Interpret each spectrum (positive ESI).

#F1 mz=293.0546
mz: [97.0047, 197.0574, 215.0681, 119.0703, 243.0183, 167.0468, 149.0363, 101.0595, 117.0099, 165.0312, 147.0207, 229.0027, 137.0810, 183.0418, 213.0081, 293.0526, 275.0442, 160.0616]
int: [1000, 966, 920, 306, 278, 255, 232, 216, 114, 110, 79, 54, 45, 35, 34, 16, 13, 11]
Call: Likely inorganic or metal-containing ion. This scan alone may not settle the call. RT = 2.4 min

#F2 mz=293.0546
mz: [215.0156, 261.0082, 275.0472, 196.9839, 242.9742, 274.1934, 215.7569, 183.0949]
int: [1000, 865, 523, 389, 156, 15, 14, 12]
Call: Likely inorganic or metal-containing ion. This scan alone may not settle the call. RT = 2.4 min

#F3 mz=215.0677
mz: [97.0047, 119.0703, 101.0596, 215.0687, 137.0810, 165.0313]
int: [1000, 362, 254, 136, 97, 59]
ann: ["CH6O3P+", "C5H11O3+ (loss of CH5O3P)", "C5H9O2+", "C6H16O6P+ (precursor)", null, "C5H10O4P+ (loss of CH6O2)"]
Call: Tentative composition C6H16O6P+. Class: Organic phosphonic acids and derivatives. RT = 2.4 min

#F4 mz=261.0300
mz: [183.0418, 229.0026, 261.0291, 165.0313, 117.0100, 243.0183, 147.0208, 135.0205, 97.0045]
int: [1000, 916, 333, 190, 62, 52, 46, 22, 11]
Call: Likely metal adduct ion. RT = 2.5 min

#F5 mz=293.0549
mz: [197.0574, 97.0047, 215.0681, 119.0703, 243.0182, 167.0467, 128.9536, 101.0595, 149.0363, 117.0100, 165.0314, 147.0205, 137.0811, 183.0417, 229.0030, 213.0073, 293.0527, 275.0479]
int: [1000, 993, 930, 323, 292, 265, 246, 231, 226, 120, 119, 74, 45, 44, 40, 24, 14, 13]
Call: Likely inorganic or metal-containing ion. This scan alone may not settle the call. RT = 2.6 min

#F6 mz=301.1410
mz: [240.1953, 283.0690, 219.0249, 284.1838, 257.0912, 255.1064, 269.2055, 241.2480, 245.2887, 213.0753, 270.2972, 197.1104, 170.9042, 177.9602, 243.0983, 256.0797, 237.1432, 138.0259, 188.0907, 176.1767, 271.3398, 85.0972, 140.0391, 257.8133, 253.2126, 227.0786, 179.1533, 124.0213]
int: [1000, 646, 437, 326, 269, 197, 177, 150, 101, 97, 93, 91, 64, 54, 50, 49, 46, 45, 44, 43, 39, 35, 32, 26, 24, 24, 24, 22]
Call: Tentative composition C16H22NaO4+. This ion alone may not settle the call. Much of the strong signal is not assigned to this ion. RT = 2.6 min

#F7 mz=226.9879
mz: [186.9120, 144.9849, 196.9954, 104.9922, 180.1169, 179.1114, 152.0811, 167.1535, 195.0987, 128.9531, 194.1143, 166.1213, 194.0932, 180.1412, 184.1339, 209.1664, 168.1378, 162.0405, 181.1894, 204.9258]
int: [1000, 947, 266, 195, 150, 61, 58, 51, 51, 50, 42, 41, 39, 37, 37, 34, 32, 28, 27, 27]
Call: Reads as salt cluster ion (C4H7O5Na4+). This scan alone may not settle the call. RT = 2.7 min

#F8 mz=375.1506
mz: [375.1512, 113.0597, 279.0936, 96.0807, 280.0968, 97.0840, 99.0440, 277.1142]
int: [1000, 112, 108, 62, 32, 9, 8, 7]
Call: Fragments with one fitting formula: 113.0597 C6H9O2+, 99.0440 C5H7O2+, 96.0807 C6H10N+. RT = 2.9 min

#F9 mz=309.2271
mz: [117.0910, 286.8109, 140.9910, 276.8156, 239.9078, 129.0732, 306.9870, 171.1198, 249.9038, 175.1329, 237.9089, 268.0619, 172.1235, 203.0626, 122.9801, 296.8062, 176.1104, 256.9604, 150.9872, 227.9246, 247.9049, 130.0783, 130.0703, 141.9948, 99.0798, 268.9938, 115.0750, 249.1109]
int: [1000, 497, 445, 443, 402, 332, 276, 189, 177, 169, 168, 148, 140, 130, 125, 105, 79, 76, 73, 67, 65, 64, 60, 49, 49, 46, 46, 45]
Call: Tentatively PPG (5), CC(O)COC(C)COC(C)COC(C)COC(C)CO or a related isomer (C15H32O6, [M+H]+). Much of the strong signal is not assigned to this ion. RT = 3.0 min

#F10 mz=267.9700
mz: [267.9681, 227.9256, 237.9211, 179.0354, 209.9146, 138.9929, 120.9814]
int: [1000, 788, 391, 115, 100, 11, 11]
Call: Likely inorganic or metal-containing ion. RT = 3.0 min

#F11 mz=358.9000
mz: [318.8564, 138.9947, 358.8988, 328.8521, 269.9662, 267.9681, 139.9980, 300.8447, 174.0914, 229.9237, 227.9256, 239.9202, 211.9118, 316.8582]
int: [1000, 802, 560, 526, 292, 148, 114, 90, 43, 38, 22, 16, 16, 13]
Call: Likely inorganic or metal-containing ion. RT = 3.0 min

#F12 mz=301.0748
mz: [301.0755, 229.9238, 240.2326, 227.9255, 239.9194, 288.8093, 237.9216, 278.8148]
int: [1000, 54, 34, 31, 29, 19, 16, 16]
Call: Tentative composition C16H14ClN2O2+. This scan alone may not settle the call. RT = 3.1 min

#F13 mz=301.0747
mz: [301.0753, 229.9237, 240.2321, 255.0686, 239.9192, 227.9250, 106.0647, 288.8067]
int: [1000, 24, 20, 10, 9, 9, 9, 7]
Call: Tentative composition C16H14ClN2O2+. This scan alone may not settle the call. RT = 3.3 min

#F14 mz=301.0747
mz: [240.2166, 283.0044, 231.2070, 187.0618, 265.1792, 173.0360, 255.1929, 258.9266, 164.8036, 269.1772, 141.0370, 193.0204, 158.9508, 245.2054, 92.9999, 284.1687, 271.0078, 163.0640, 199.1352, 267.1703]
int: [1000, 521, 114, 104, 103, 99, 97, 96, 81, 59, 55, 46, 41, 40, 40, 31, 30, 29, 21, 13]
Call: Tentative composition C16H14ClN2O2+. This scan alone may not settle the call. Much of the strong signal is not assigned to this ion. RT = 3.3 min

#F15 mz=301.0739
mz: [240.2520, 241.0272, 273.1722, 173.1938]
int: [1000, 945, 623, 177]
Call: Tentative composition C16H14ClN2O2+. This scan alone may not settle the call. RT = 3.5 min

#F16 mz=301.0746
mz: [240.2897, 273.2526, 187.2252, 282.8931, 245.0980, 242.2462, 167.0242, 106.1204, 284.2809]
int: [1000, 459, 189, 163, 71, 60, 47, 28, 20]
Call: Tentative composition C14H13N4O2S+. This scan alone may not settle the call. Much of the strong signal is not assigned to this ion. RT = 3.7 min

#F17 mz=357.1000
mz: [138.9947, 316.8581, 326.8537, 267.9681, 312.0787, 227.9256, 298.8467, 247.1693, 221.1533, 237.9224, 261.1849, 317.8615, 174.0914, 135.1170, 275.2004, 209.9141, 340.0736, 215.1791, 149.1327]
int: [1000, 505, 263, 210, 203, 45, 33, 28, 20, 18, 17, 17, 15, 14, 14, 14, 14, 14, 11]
ann: ["C7H4ClO+", null, null, null, "C18H15ClNO2+ (loss of CH3NO)", null, null, null, null, null, null, null, null, null, null, null, null, null, null]
Call: Likely formula C19H17ClN2O3 ([M+H]+, ion C19H18ClN2O3+). Class: Indoles and derivatives. RT = 3.8 min.
Ranked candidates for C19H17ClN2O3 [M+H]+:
  COc1ccc2c(c1)c(CC(N)=O)c(C)n2C(=O)c1ccc(Cl)cc1, p=0.39
  COc1ccc2c(c1)c(CC(N)=O)c(C)n2C(=O)c1cccc(Cl)c1 (in silico), p=0.05
  not listed, p=0.56

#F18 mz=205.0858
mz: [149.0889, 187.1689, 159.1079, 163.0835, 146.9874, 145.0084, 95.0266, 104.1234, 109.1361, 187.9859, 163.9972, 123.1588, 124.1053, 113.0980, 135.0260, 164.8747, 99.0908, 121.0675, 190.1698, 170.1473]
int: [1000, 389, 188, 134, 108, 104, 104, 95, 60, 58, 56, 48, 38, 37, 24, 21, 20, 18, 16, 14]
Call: Tentative composition C12H13O3+. This scan alone may not settle the call. Much of the strong signal is not assigned to this ion. RT = 3.9 min

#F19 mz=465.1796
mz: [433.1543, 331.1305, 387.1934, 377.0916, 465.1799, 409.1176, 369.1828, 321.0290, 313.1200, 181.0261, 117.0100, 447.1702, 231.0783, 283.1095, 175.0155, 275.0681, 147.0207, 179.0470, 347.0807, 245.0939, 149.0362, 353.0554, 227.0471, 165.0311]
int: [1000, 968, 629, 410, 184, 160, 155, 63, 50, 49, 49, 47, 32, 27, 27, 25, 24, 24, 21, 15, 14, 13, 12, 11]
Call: Tentative formulas, best first: C20H35O8P2+ 0.62. The first would be C20H34O8P2 as [M+H]+. Under C20H35O8P2+: fragment formulas: 447.1702 C20H33O7P2+, 433.1543 C19H31O7P2+, 409.1176 C16H27O8P2+, 377.0916 C15H23O7P2+, 369.1828 C19H30O5P+, 321.0290 C11H15O7P2+, 313.1200 C15H22O5P+, 181.0261 C5H10O5P+. Mass differences fit CH4O to 433.1543, C4H8 to 409.1176. RT = 4.0 min

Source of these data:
Organism or sample type: Homo sapiens
MS platform: LTQ Velos ETD
Study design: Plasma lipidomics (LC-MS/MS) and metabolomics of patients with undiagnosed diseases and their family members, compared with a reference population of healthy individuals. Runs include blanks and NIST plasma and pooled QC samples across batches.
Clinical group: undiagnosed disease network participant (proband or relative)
Method: LC-MS/MS lipidomics, positive mode
Material: blood plasma
Data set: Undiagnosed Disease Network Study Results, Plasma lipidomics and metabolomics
